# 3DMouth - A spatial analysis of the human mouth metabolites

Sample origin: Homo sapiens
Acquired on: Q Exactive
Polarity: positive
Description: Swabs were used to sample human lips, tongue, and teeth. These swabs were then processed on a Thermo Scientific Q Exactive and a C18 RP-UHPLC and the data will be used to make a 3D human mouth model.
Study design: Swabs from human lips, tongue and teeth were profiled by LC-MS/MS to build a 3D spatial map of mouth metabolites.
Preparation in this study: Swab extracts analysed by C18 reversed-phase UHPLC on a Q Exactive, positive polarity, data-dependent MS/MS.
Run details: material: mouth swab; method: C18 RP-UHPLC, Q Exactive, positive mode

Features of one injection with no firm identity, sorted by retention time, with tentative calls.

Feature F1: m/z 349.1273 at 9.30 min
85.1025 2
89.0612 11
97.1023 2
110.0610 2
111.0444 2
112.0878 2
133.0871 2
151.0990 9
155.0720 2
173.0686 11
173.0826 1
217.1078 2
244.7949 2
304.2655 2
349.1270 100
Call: Small ions: 97.1023 C7H13+, 89.0612 C4H9O2+, 85.1025 C6H13+. No confident formula. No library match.

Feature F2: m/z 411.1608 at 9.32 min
85.1023 1 C6H13+
89.0606 1 C4H9O2+
97.0657 1 C6H9O+
107.9682 1
151.0878 1
189.0190 1
240.2726 1
301.1449 2 C16H22NaO4+
343.2293 1
411.1622 100 C18H28NaO9+ precursor
Call: [M+Na]+ of C18H28O9; best candidate, uncertain: 1,4,7,14,17-pentaoxacyclotricosane-8,13,18,23-tetrone, O=C1CCCCC(=O)OCCOC(=O)CCCCC(=O)OCCOCCO1. This ion alone may not settle the call.

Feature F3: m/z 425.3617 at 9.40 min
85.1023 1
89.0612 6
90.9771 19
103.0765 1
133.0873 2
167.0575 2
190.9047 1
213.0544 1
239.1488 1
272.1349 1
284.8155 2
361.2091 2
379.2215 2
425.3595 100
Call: Tentative composition C24H50NaO4+.

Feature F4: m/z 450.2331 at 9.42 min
83.0497 5 C5H7O+
111.0442 12 C6H7O2+
127.0756 3
129.0547 3
155.0702 100 C8H11O3+
156.0734 10
173.0808 22 C8H13O4+
174.0841 2
199.0967 2
217.1068 18 C10H17O5+
218.1097 2
261.1339 2
345.1550 2
389.1803 11 C18H29O9+ (loss of C2H7NO)
390.1814 2
433.2065 83 C20H33O10+ (loss of NH3)
434.2100 24
435.2128 4
Call: Likely 1,4,7,14,17,20-hexaoxacyclohexacosane-8,13,21,26-tetrone, O=C1CCCCC(=O)OCCOCCOC(=O)CCCCC(=O)OCCOCCO1 (C20H32O10, [M+NH4]+).
Structure candidates for C20H32O10 [M+NH4]+, most likely first: 0.74 1,4,7,14,17,20-hexaoxacyclohexacosane-8,13,21,26-tetrone, O=C1CCCCC(=O)OCCOCCOC(=O)CCCCC(=O)OCCOCCO1 | 0.26 something else

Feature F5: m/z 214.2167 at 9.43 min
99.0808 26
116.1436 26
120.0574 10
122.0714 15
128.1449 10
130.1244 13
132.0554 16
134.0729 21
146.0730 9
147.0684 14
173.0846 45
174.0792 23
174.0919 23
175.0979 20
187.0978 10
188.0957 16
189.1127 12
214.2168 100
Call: C13H28NO+; most likely C13H27NO as [M+H]+. No structure assigned.

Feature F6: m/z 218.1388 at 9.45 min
95.0610 22
109.0763 32
110.0716 42
112.0874 21
126.1278 25 C8H16N+ (loss of C2H4O4)
134.0713 26
135.0681 26
136.0868 51
137.0821 37 C5H13O4+ (loss of C5H7N)
149.0841 22
155.0703 28 C8H11O3+ (loss of C2H9NO)
161.0823 24 C7H13O4+ (loss of C3H7N)
172.1331 51 C9H18NO2+ (loss of CH2O2)
175.0977 38 C8H15O4+ (loss of C2H5N)
176.0956 34
177.1159 44
178.1085 44 C7H16NO4+ (loss of C3H4)
218.1394 100 C10H20NO4+ precursor
Call: Tentative composition C10H20NO4+.

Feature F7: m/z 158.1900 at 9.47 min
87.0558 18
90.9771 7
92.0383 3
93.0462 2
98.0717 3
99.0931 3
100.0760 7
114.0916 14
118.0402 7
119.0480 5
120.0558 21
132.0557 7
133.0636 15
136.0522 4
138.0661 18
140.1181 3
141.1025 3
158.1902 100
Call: No confident formula. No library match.

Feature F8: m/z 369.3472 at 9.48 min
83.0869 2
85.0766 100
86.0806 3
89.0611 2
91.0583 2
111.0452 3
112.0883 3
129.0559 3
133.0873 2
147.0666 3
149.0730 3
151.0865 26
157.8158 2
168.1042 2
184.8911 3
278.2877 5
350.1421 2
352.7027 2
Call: Tentative formulas, best first: C22H45N2O2+ (score 0.61, explains 65%). If right, neutral C22H44N2O2, [M+H]+. If C22H45N2O2+: fragments: 278.2877 C19H36N+, 85.0766 C4H9N2+. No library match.
